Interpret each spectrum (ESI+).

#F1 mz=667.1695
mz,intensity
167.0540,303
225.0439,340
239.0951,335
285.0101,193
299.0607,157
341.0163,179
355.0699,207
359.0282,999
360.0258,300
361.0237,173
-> Reads as siloxane background ion. RT = 756 s

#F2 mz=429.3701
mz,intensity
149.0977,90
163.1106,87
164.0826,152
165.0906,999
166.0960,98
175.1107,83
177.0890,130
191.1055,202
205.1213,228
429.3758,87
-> Ion formula C29H49O2+; adduct and structure open. Likely class: Prenol lipids. A better scan would help confirm this. RT = 876 s.
Peak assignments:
  205.1213: C13H17O2+
  191.1055: C12H15O2+
  177.0890: C11H13O2+
  175.1107: C12H15O+
  165.0906: C10H13O2+
  163.1106: C11H15O+
Possible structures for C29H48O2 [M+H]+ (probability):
  C=C(C)CCCC(C)CCCC(C)CCCC1(C)CCc2c(C)c(O)c(C)c(C)c2O1, p=0.30
  C=C(C)C(CCC(C)CCCC(C)C)CCC1(C)CCc2c(C)c(O)c(C)c(C)c2O1, p=0.03
  none of these, p=0.67

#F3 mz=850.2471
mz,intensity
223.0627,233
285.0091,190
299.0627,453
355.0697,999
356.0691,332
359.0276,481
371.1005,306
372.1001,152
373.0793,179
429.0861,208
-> Reads as siloxane background ion. RT = 858 s

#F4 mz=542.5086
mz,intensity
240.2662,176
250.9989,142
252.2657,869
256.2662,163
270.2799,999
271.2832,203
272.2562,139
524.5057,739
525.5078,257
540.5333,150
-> Likely formula C33H67NO4 ([M+H]+, ion C33H68NO4+). RT = 850 s.
Peak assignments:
  524.5057: C33H66NO3+
  272.2562: C16H34NO2+
  270.2799: C17H36NO+
  252.2657: C17H34N+
  240.2662: C16H34N+

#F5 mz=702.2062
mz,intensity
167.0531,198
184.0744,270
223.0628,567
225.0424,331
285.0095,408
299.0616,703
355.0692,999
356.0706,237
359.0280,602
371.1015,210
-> Reads as siloxane background ion. RT = 756 s

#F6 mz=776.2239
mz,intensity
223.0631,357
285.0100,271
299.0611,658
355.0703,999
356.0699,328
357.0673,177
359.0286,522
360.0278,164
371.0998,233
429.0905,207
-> Reads as siloxane background ion. RT = 811 s

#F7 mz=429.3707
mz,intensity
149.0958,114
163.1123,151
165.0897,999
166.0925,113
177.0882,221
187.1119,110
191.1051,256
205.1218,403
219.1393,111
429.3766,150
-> Tentative composition C29H49O2+. Likely class: Prenol lipids. A better scan would help confirm this. RT = 814 s.
Peak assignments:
  205.1218: C13H17O2+
  191.1051: C12H15O2+
  187.1119: C13H15O+
  177.0882: C11H13O2+
  165.0897: C10H13O2+
  163.1123: C11H15O+
  149.0958: C10H13O+
Possible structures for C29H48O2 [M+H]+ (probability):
  C=C(C)CCCC(C)CCCC(C)CCCC1(C)CCc2c(C)c(O)c(C)c(C)c2O1, p=0.30
  C=C(C)C(CCC(C)CCCC(C)C)CCC1(C)CCc2c(C)c(O)c(C)c(C)c2O1, p=0.03
  none of these, p=0.67

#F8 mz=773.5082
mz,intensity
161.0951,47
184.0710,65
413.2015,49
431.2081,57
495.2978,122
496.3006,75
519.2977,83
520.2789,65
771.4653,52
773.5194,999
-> Tentatively the lipid PS 34:4 (C40H70NO10P, [M+NH4]+). RT = 796 s.
Peak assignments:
  519.2977: C21H48N2O10P+
  496.3006: C23H47NO8P+
  431.2081: C16H36N2O9P+
  184.0710: C5H15NO4P+
  161.0951: C11H13O+

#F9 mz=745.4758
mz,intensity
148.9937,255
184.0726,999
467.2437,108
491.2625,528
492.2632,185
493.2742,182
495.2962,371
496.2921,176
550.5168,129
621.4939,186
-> Tentatively the lipid PS 32:4 (C38H66NO10P, [M+NH4]+). RT = 748 s.
Peak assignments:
  550.5168: C35H68NO3+
  467.2437: C20H40N2O8P+

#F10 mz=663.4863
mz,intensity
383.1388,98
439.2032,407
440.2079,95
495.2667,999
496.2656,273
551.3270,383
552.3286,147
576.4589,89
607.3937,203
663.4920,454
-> Tentative composition C36H68N2NaO7+. A better scan would help confirm this. Some main peaks are unassigned, so the spectrum may be mixed. RT = 819 s

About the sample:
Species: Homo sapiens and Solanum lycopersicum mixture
Mass spectrometer: maXis
Preparation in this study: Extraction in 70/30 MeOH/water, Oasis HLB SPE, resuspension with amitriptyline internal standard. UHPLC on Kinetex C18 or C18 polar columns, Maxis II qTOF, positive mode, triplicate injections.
Extract: 70/30 methanol/water, SPE Oasis HLB
Material: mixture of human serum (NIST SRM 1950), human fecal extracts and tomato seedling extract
Serum percent: 20
Title: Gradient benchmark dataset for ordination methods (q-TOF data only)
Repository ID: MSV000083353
